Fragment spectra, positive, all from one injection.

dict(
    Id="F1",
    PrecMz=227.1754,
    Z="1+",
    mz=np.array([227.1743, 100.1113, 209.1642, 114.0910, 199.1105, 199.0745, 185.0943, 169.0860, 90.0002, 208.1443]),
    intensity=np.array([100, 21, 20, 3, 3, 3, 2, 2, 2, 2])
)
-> Tentatively 1,8-diazacyclotetradecane-2,7-dione, O=C1CCCCC(=O)NCCCCCCN1 (C12H22N2O2, [M+H]+). Retention 15.3 min.
Peak assignments: 227.1743 precursor | 209.1642 C12H21N2O+ (loss of H2O) | 114.0910 C6H12NO+ (loss of C6H11NO) | 100.1113 C6H14N+ (loss of C6H9NO2)
Ranked candidates for C12H22N2O2 [M+H]+: 1,8-diazacyclotetradecane-2,7-dione, O=C1CCCCC(=O)NCCCCCCN1 (0.60) | other (0.40)

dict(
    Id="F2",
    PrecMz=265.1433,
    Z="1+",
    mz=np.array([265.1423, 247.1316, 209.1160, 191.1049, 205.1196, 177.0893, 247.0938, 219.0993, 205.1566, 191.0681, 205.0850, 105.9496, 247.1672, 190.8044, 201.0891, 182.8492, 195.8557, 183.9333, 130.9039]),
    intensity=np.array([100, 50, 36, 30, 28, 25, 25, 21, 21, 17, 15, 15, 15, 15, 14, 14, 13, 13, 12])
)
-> The ion is C15H21O4+. Retention 15.4 min.

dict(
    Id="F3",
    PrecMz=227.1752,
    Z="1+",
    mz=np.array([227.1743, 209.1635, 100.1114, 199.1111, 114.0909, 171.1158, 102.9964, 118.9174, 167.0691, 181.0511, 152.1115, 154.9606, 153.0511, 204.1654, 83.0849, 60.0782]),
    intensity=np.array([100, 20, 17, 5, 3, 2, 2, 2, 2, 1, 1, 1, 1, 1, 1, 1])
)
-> Likely formula C12H22N2O2 ([M+H]+, ion C12H23N2O2+). A better scan would help confirm this. Retention 15.5 min.
Peak assignments: 227.1743 precursor | 209.1635 C12H21N2O+ (loss of H2O) | 114.0909 C6H12NO+ (loss of C6H11NO) | 100.1114 C6H14N+ (loss of C6H9NO2) | 83.0849 C6H11+ (loss of C6H12N2O2)

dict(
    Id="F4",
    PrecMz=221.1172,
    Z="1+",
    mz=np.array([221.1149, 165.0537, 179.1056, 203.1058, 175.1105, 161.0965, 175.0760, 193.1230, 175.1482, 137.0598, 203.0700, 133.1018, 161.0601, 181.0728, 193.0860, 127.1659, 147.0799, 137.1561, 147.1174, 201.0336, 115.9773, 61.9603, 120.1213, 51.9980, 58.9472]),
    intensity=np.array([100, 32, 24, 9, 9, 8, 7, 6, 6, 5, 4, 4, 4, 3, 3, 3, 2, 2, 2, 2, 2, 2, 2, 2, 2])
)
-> Likely formula C13H16O3 ([M+H]+, ion C13H17O3+). A better scan would help confirm this. Retention 15.6 min.
Peak assignments: 221.1149 precursor | 203.1058 C13H15O2+ (loss of H2O) | 193.0860 C11H13O3+ (loss of C2H4) | 179.1056 C11H15O2+ (loss of C2H2O) | 175.1105 C12H15O+ (loss of CH2O2) | 165.0537 C9H9O3+ (loss of C4H8) | 147.0799 C10H11O+ (loss of C3H6O2) | 137.0598 C8H9O2+ (loss of C5H8O)

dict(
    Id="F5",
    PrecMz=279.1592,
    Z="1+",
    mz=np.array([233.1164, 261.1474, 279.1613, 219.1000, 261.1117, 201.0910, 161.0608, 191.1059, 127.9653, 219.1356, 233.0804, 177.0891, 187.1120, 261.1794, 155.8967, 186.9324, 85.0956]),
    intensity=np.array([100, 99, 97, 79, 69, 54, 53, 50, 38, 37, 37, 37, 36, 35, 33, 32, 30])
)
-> The ion is C16H23O4+. Retention 15.7 min.

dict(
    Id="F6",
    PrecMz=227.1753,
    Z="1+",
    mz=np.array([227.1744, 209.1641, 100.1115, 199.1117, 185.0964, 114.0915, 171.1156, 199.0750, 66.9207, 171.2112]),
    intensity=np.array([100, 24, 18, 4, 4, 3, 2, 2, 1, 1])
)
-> Tentatively 1,8-diazacyclotetradecane-2,7-dione, O=C1CCCCC(=O)NCCCCCCN1 (C12H22N2O2, [M+H]+). Retention 15.7 min.
Peak assignments: 227.1744 precursor | 209.1641 C12H21N2O+ (loss of H2O) | 114.0915 C6H12NO+ (loss of C6H11NO) | 100.1115 C6H14N+ (loss of C6H9NO2)
Ranked candidates for C12H22N2O2 [M+H]+: 1,8-diazacyclotetradecane-2,7-dione, O=C1CCCCC(=O)NCCCCCCN1 (0.59) | other (0.41)

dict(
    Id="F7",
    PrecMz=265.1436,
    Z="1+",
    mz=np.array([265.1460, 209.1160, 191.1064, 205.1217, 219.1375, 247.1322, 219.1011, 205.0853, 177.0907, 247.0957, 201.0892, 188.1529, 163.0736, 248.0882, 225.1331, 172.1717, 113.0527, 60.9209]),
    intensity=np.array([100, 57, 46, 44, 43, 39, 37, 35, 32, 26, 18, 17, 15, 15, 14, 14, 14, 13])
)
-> Likely formula C15H20O4 ([M+H]+, ion C15H21O4+). Retention 15.7 min.
Peak assignments: 247.1322 C15H19O3+ (loss of H2O) | 219.1375 C14H19O2+ (loss of CH2O2) | 219.1011 C13H15O3+ (loss of C2H6O) | 209.1160 C12H17O3+ (loss of C3H4O) | 205.1217 C13H17O2+ (loss of C2H4O2) | 205.0853 C12H13O3+ (loss of C3H8O) | 201.0892 C13H13O2+ (loss of C2H8O2) | 191.1064 C12H15O2+ (loss of C3H6O2) | 177.0907 C11H13O2+ (loss of C4H8O2) | 163.0736 C10H11O2+ (loss of C5H10O2)

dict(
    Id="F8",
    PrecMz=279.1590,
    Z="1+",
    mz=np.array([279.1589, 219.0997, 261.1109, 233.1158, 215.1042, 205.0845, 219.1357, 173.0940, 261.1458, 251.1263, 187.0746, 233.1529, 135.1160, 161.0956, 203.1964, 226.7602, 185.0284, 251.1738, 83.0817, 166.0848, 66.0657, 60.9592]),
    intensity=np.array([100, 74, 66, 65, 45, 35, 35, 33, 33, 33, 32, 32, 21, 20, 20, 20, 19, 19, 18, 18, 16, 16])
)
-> Likely formula C16H22O4 ([M+H]+, ion C16H23O4+). Retention 15.9 min.

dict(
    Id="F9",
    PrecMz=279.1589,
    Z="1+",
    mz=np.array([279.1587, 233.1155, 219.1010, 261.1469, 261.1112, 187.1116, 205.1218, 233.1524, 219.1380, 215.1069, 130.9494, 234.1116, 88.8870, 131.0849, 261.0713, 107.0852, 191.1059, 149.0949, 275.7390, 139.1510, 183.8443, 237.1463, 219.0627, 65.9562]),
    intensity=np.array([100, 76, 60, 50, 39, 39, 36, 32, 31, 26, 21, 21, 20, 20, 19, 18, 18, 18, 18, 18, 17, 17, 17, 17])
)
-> Likely formula C16H22O4 ([M+H]+, ion C16H23O4+). Retention 15.9 min.
Peak assignments: 279.1587 precursor | 261.1469 C16H21O3+ (loss of H2O) | 233.1524 C15H21O2+ (loss of CH2O2) | 233.1155 C14H17O3+ (loss of C2H6O) | 219.1010 C13H15O3+ (loss of C3H8O) | 205.1218 C13H17O2+ (loss of C3H6O2) | 191.1059 C12H15O2+ (loss of C4H8O2) | 187.1116 C13H15O+ (loss of C3H8O3) | 149.0949 C10H13O+ (loss of C6H10O3) | 131.0849 C10H11+ (loss of C6H12O4) | 107.0852 C8H11+ (loss of C8H12O4)
Ranked candidates for C16H22O4 [M+H]+: CCOC(=O)C(=CC1=CCC2CC1C2(C)C)CC(=O)O (0.05) | CCOC(=O)C(=CC1=CC2C(CC1)C2(C)C)CC(=O)O (0.04) | CCOC(=O)C1=C(C(=O)O)CCC2=C1C(C)CCC2C (0.03) | other (0.88)

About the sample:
Source given for the study: environmental samples
Instrument: LTQ Orbitrap Elite
Material: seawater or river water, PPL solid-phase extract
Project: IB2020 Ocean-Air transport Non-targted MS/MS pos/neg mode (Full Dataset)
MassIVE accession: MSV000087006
